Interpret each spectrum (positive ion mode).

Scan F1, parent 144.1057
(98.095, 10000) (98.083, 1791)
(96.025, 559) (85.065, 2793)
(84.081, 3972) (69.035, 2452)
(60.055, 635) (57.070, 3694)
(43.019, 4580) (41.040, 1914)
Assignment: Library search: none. No confident formula. tR 43.3 min.

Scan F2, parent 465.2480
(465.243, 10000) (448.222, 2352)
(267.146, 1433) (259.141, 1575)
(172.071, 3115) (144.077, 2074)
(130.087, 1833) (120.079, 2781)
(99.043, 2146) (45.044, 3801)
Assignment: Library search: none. No confident formula. Losses from the precursor: NH3 to 448.222. Small ions: 172.071 C6H10N3O3+. tR 43.6 min.

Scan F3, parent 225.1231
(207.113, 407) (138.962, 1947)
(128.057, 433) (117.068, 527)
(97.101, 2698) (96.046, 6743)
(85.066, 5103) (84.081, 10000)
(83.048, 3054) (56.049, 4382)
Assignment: Ion C11H17N2O3+, likely [M+H]+ of C11H16N2O3; structure open. Likely class: Carboxylic acids and derivatives. (p = 0.87). tR 43.6 min.
Peaks: 56.049 C3H6N+ loss of C8H11NO3; 84.081 C5H10N+ loss of C6H7NO3; 97.101 C7H13+ loss of C4H4N2O3; 207.113 C11H15N2O2+ loss of H2O

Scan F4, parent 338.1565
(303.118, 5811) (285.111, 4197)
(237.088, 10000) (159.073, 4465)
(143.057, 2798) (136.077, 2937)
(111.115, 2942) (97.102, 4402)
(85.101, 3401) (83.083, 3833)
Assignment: Ion C12H24N3O8+, likely [M+H]+ of C12H23N3O8; structure open. A better scan would help confirm this. (p = 0.74). tR 44.0 min.
Peaks: 85.101 C6H13+; 97.102 C7H13+; 237.088 C11H13N2O4+ loss of CH11NO4; 303.118 C12H19N2O7+ loss of H2O + NH3

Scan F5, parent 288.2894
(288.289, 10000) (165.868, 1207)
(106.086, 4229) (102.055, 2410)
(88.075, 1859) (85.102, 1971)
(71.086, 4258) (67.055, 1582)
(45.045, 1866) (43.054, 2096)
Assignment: Ion formula C17H38NO2+; adduct and structure open. tR 44.2 min.

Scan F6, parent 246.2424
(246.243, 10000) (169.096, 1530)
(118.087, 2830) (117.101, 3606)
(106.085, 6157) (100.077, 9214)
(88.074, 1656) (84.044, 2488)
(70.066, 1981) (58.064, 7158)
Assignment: Tentative composition C14H32NO2+. tR 44.2 min.

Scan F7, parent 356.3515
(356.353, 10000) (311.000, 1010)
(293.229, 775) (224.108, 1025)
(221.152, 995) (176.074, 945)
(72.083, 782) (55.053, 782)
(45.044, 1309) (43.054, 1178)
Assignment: Tentative composition C22H46NO2+. tR 44.3 min.

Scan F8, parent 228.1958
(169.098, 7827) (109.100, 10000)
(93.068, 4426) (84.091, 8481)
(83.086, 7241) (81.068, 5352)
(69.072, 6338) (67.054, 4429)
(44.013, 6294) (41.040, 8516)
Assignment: Tentative composition C13H26NO2+. tR 44.3 min.

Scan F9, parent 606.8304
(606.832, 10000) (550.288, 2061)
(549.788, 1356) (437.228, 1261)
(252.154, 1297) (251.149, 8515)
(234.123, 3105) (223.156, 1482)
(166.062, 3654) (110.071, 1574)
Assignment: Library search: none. No confident formula. Small ions: 110.071 C5H8N3+. tR 44.4 min.

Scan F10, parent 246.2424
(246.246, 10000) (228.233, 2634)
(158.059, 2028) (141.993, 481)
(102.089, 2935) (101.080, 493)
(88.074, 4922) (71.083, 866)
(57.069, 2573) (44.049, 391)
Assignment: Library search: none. No confident formula. Losses from the precursor: H2O to 228.233. Small ions: 44.049 C2H6N+. tR 45.2 min.

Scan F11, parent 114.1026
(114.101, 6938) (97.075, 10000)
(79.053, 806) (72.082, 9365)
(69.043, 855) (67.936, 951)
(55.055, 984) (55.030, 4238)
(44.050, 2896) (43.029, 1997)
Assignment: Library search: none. No confident formula. Losses from the precursor: NH3 to 97.075, C3H9N to 55.030. Small ions: 55.055 C4H7+. tR 45.2 min.

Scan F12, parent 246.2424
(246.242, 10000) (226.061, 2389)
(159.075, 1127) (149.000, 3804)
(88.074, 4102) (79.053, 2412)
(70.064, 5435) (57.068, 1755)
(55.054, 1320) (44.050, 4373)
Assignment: Ion formula C14H32NO2+; adduct and structure open. tR 46.5 min.

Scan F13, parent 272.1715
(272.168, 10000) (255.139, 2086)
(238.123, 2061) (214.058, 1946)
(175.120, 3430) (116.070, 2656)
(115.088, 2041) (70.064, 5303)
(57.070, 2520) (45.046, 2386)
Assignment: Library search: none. No confident formula. Small ions: 57.070 C4H9+. tR 46.7 min.

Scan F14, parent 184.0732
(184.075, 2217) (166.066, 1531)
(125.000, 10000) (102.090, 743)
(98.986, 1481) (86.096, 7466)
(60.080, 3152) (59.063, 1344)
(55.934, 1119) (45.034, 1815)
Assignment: Ion formula C5H15NO4P+; adduct and structure open. (p = 1.00). tR 46.9 min.
Possible structures for C5H14NO4P [M]+ (probability): Phosphocholine, C[N+](C)(C)CCOP(=O)([O-])O, p=47%; other, p=53%
Peaks: 45.034 C2H5O+ loss of C3H10NO3P; 60.080 C3H10N+ loss of C2H5O4P; 86.096 C5H12N+ loss of H3PO4; 102.090 C5H12NO+ loss of H3O3P; 125.000 C2H6O4P+ loss of C3H9N; 184.075 C5H15NO4P+ precursor

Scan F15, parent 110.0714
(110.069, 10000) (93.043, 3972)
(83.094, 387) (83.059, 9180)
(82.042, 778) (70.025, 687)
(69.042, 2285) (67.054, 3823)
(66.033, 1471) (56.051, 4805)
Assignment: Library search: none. No confident formula. Small ions: 67.054 C5H7+, 66.033 C4H4N+. tR 47.2 min.

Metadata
Sample origin: Homo sapiens
Mass spectrometer: 6545 Q-TOF LC/MS
Dose: 10 uL injection
Data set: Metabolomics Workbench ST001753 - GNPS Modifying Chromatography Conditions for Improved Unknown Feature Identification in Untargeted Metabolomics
Keywords: GNPS
Repository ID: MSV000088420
